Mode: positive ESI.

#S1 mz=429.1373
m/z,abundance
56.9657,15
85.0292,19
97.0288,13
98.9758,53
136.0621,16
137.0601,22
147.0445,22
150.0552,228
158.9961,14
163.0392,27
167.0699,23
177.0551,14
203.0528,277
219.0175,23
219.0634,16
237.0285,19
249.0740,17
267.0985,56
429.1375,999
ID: Tentative composition C17H26NaO11+. CE 27.5.

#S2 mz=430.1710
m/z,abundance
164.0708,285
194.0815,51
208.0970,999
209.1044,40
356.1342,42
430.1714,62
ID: Tentative composition C19H28NO10+. Estimated probability 0.85. CE 27.5.
Annotated peaks: 164.0708 = C9H10NO2+; 194.0815 = C10H12NO3+; 208.0970 = C11H14NO3+; 356.1342 = C16H22NO8+; 430.1714 = precursor

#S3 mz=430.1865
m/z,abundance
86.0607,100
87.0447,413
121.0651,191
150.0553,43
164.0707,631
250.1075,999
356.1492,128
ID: Tentative composition C23H28NO7+. Likely class: Benzene and substituted derivatives. Estimated probability 0.76. CE 27.5.
Annotated peaks: 86.0607 = C4H8NO+; 87.0447 = C4H7O2+; 121.0651 = C8H9O+; 150.0553 = C8H8NO2+; 164.0707 = C9H10NO2+; 250.1075 = C13H16NO4+; 356.1492 = C20H22NO5+

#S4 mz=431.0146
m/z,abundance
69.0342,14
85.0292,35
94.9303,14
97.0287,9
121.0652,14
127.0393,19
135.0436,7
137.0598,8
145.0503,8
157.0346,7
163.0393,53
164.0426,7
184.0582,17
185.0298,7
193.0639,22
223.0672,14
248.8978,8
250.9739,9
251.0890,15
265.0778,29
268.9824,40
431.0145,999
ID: Small ions: 145.0503 C6H9O4+, 127.0393 C6H7O3+, 121.0652 C8H9O+, 97.0287 C5H5O2+, 69.0342 C4H5O+. CE 27.5.

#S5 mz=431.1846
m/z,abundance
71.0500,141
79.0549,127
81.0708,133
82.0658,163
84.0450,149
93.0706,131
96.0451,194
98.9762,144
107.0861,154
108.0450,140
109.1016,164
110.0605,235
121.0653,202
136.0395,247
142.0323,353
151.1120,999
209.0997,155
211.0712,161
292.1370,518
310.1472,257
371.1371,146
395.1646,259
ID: Mass differences fit 2 H2O to 395.1646. Tentative formulas, best first: C19H31N2O7S+ 0.73. The first would be C19H30N2O7S as [M+H]+. If C19H31N2O7S+: main product ions: 395.1646 C19H27N2O5S+, 310.1472 C16H24NO3S+, 292.1370 C16H22NO2S+, 211.0712 C9H11N2O4+, 209.0997 C12H17OS+, 151.1120 C10H15O+, 142.0323 C6H8NOS+, 136.0395 C7H6NO2+, 121.0653 C8H9O+, 110.0605 C6H8NO+, 109.1016 C8H13+, 108.0450 C6H6NO+, 107.0861 C8H11+, 96.0451 C5H6NO+, 93.0706 C7H9+, 84.0450 C4H6NO+, 82.0658 C5H8N+, 81.0708 C6H9+, 79.0549 C6H7+, 71.0500 C4H7O+. CE 27.5.

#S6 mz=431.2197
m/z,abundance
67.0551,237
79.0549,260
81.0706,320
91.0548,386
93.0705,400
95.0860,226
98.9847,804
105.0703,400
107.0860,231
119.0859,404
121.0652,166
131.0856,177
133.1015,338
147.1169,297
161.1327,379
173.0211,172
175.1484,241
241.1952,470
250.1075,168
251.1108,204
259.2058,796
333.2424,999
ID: Probably LPA 18:4, C21H35O7P, as [M+H]+. Estimated probability 0.80. CE 27.5.
Annotated peaks: 67.0551 = C5H7+; 79.0549 = C6H7+; 81.0706 = C6H9+; 91.0548 = C7H7+; 93.0705 = C7H9+; 95.0860 = C7H11+; 98.9847 = H4O4P+; 105.0703 = C8H9+; 107.0860 = C8H11+; 119.0859 = C9H11+; 121.0652 = C8H9O+; 131.0856 = C10H11+; 133.1015 = C10H13+; 147.1169 = C11H15+; 161.1327 = C12H17+; 173.0211 = C3H10O6P+; 175.1484 = C13H19+; 241.1952 = C18H25+; 259.2058 = C18H27O+; 333.2424 = C21H33O3+

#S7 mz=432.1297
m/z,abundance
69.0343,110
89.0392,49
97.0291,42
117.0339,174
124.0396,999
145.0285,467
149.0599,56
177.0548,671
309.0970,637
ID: Tentative composition C21H22NO9+. Estimated probability 0.58. CE 27.5.
Annotated peaks: 69.0343 = C4H5O+; 89.0392 = C7H5+; 97.0291 = C5H5O2+; 117.0339 = C8H5O+; 124.0396 = C6H6NO2+; 145.0285 = C9H5O2+; 149.0599 = C9H9O2+; 177.0548 = C10H9O3+; 309.0970 = C15H17O7+

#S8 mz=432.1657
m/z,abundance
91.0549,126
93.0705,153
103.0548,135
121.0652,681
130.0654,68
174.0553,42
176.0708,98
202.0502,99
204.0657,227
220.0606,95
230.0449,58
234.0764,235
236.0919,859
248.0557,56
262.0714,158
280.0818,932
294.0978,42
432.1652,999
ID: Tentative composition C22H26NO8+. Estimated probability 0.64. CE 27.5.
Annotated peaks: 91.0549 = C7H7+; 93.0705 = C7H9+; 103.0548 = C8H7+; 121.0652 = C8H9O+; 130.0654 = C9H8N+; 174.0553 = C10H8NO2+; 176.0708 = C10H10NO2+; 202.0502 = C11H8NO3+; 204.0657 = C11H10NO3+; 220.0606 = C11H10NO4+; 230.0449 = C12H8NO4+; 234.0764 = C12H12NO4+; 236.0919 = C12H14NO4+; 248.0557 = C12H10NO5+; 262.0714 = C13H12NO5+; 280.0818 = C13H14NO6+; 294.0978 = C14H16NO6+; 432.1652 = precursor

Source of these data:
Species named by the depositors: Osmanthus fragrans
Acquired on: Q Exactive
Data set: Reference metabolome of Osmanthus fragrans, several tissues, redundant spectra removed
